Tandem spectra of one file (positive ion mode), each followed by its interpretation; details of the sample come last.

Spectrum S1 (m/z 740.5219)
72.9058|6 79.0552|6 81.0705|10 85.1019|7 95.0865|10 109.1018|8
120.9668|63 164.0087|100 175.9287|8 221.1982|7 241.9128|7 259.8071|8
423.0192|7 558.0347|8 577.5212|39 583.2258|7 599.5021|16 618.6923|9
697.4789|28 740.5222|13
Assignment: Likely formula C39H76NO8P ([M+Na]+, ion C39H76NNaO8P+). Class: Glycerophospholipids. Estimated probability 0.85. Eluted at 18.1 min.
Assigned peaks: 79.0552 = C6H7+; 81.0705 = C6H9+; 85.1019 = C6H13+; 95.0865 = C7H11+; 109.1018 = C8H13+; 164.0087 = C2H8NNaO4P+; 577.5212 = C37H69O4+; 599.5021 = C37H68NaO4+; 697.4789 = C37H71NaO8P+ loss of C2H5N; 740.5222 = C39H76NNaO8P+ precursor

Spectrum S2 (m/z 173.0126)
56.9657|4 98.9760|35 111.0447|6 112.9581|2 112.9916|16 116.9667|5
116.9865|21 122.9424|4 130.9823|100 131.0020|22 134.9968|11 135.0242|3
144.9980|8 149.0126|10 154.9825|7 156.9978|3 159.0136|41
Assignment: Neutral losses: C2H2O to 131.0020, C2H4O2 to 112.9916. Formula: undetermined. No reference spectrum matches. Eluted at 22.7 min.

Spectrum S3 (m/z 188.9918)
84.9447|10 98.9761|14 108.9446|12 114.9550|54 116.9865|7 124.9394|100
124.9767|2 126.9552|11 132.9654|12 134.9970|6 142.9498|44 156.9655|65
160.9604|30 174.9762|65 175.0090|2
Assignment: Likely inorganic or metal-containing ion. Estimated probability 0.80. Eluted at 20.9 min.

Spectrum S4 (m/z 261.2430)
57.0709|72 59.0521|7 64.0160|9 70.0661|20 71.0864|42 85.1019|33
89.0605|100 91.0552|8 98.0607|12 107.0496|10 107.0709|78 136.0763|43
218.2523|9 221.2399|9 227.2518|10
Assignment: Fragments with one fitting formula: 107.0709 C4H11O3+, 89.0605 C4H9O2+, 85.1019 C6H13+. Often a marker: 89.0605 (polyethylene glycol unit); isomers are possible. Formula: undetermined. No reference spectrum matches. Eluted at 16.0 min.

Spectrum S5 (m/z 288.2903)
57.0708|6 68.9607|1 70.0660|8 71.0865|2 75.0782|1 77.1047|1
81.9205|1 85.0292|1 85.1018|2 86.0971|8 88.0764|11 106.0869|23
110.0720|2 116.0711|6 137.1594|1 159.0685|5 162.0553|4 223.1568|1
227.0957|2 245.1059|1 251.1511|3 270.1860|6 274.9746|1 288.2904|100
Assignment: The ion is C17H38NO2+. Estimated probability 0.98. Eluted at 21.0 min.
Assigned peaks: 57.0708 = C4H9+; 70.0660 = C4H8N+; 71.0865 = C5H11+; 85.1018 = C6H13+; 86.0971 = C5H12N+; 88.0764 = C4H10NO+; 106.0869 = C4H12NO2+; 288.2904 = C17H38NO2+ precursor
Possible structures for C17H34O2 [M+NH4]+ (probability): Methyl hexadecanoate, CCCCCCCCCCCCCCCC(=O)OC: 29%; FA 17:0, CCCCCCCCCCCCCCCCC(=O)O: 9%; other: 62%

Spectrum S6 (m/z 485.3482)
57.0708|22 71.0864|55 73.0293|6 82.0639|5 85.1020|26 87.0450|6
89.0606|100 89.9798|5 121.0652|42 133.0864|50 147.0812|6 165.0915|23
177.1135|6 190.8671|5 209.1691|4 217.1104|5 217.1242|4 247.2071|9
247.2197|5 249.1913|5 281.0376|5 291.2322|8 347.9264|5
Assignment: Tentatively CCCCCCCCCc1ccc(OCCOCCOCCOCCOCCOCCO)cc1 or a related isomer (C27H48O7, [M+H]+). Class: Phenol ethers. Estimated probability 0.53. Eluted at 16.1 min.
Assigned peaks: 57.0708 = C4H9+; 71.0864 = C5H11+; 73.0293 = C3H5O2+; 85.1020 = C6H13+; 87.0450 = C4H7O2+; 121.0652 = C8H9O+; 147.0812 = C10H11O+; 165.0915 = C10H13O2+; 247.2071 = C17H27O+; 291.2322 = C19H31O2+
Possible structures for C27H48O7 [M+H]+ (probability): CCCCCCCCCc1ccc(OCCOCCOCCOCCOCCOCCO)cc1: 32%; CCCCCCC(C)(C)c1ccc(OCCOCCOCCOCCOCCOCCO)cc1: 12%; CCC(C)CCC(CC)c1ccc(OCCOCCOCCOCCOCCOCCO)cc1: 4%; other: 52%

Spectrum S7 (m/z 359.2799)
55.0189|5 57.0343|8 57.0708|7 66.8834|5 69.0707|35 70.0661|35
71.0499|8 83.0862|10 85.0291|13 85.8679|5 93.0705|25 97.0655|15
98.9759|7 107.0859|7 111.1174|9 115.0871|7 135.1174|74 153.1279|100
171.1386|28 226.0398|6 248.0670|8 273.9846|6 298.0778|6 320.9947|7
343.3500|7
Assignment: Fragments with one fitting formula: 171.1386 C10H19O2+, 153.1279 C10H17O+, 135.1174 C10H15+, 115.0871 C5H11N2O+, 111.1174 C8H15+, 107.0859 C8H11+, 97.0655 C6H9O+, 93.0705 C7H9+, 85.0291 C4H5O2+, 83.0862 C6H11+. Formula: undetermined. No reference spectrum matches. Eluted at 20.9 min.

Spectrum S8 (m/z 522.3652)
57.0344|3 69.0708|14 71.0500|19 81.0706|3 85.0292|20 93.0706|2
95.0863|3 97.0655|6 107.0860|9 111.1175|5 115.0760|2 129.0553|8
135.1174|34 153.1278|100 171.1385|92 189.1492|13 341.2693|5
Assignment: Likely formula C26H48O9 ([M+NH4]+, ion C26H52NO9+). Class: Fatty Acyls. Estimated probability 0.99. Eluted at 16.3 min.
Assigned peaks: 69.0708 = C5H9+; 71.0500 = C4H7O+; 85.0292 = C4H5O2+; 97.0655 = C6H9O+; 107.0860 = C8H11+; 111.1175 = C8H15+; 129.0553 = C6H9O3+; 135.1174 = C10H15+; 153.1278 = C10H17O+; 171.1385 = C10H19O2+; 189.1492 = C10H21O3+; 341.2693 = C20H37O4+
Possible structures for C26H48O9 [M+NH4]+ (probability): Rha-C10-C10, CCCCCCCC(CC(=O)O)OC(=O)CC(CCCCCCC)OC1OC(C)C(O)C(O)C1O: 30%; other: 70%

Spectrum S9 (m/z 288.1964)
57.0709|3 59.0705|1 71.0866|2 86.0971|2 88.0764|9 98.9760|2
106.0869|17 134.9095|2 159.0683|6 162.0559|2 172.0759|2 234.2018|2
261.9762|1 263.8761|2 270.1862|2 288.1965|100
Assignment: Ion formula probably C18H26NO2+. Class: Quinolines and derivatives. Estimated probability 0.88. Eluted at 21.0 min.
Assigned peaks: 57.0709 = C4H9+; 71.0866 = C5H11+; 86.0971 = C5H12N+; 88.0764 = C4H10NO+; 106.0869 = C4H12NO2+; 159.0683 = C10H9NO+•; 162.0559 = C9H8NO2+; 172.0759 = C11H10NO+; 270.1862 = C18H24NO+ loss of H2O; 288.1965 = C18H26NO2+ precursor

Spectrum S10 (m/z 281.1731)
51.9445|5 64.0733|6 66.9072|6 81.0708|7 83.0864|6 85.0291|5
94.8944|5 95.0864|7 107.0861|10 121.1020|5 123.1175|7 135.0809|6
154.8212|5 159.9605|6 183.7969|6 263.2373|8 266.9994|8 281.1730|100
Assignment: Ion formula probably C14H26NaO4+. This spectrum alone may not be enough to confirm it. Eluted at 15.3 min.

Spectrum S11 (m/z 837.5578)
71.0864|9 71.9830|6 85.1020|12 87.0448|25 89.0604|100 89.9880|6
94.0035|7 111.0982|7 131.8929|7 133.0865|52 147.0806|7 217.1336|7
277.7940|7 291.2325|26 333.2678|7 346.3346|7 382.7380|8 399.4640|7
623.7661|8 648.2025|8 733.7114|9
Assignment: Fragments with one fitting formula: 147.0806 C10H11O+, 133.0865 C6H13O3+, 89.0604 C4H9O2+, 87.0448 C4H7O2+, 85.1020 C6H13+. Often a marker: 133.0865 (polyethylene glycol unit), 89.0604 (polyethylene glycol unit); isomers are possible. Formula: undetermined. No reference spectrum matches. Eluted at 16.1 min.

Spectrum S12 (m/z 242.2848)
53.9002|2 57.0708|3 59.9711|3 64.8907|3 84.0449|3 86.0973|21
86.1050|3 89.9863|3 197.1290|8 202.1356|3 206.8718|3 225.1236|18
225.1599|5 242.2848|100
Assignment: Ion formula probably C16H36N+. Eluted at 22.3 min.

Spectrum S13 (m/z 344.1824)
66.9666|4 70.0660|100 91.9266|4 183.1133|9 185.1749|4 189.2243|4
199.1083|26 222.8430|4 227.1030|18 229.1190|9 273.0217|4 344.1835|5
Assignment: Tentatively Pro-Glu-Val, CC(C)C(NC(=O)C(CCC(=O)O)NC(=O)C1CCCN1)C(=O)O or a related isomer (C15H25N3O6, [M+H]+). Estimated probability 0.53. Eluted at 21.7 min.
Assigned peaks: 70.0660 = C4H8N+; 183.1133 = C9H15N2O2+; 199.1083 = C9H15N2O3+; 227.1030 = C10H15N2O4+; 229.1190 = C10H17N2O4+; 344.1835 = C15H26N3O6+ precursor
Possible structures for C15H25N3O6 [M+H]+ (probability): Pro-Glu-Val, CC(C)C(NC(=O)C(CCC(=O)O)NC(=O)C1CCCN1)C(=O)O: 45%; other: 55%

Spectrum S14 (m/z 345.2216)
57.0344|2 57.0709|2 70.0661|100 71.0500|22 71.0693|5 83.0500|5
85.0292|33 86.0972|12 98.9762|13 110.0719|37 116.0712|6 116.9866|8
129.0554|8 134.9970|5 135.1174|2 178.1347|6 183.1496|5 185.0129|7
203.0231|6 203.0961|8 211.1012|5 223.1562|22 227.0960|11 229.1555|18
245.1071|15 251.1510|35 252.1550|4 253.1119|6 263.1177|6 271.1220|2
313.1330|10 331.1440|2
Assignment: Fragments with one fitting formula: 129.0554 C6H9O3+, 116.0712 C5H10NO2+, 110.0719 C5H8N3+, 86.0972 C5H12N+, 85.0292 C4H5O2+. Often a marker: 110.0719 (histidine immonium); isomers are possible. Formula: undetermined. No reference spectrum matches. Eluted at 20.9 min.

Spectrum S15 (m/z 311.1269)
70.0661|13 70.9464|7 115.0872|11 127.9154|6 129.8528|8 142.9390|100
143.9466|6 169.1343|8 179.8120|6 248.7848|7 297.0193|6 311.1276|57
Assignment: Fragments with one fitting formula: 169.1343 C9H17N2O+, 115.0872 C5H11N2O+. Formula: undetermined. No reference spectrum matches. Eluted at 18.9 min.

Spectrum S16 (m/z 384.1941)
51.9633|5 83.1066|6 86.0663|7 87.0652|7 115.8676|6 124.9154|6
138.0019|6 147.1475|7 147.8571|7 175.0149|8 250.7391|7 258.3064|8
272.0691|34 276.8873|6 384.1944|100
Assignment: The ion is C24H27NNaO2+. Another ion of the same compound would help confirm this. Eluted at 16.2 min.

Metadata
Species: Pseudomonas frederiksbergensis
Acquired on: Q Exactive
Study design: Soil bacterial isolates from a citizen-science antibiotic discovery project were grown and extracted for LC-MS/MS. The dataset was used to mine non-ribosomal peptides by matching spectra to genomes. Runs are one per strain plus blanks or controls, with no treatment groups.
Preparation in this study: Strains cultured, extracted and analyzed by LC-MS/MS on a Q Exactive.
Strain: OS210
Dataset: Tiny Earth JGI strains Batch 1
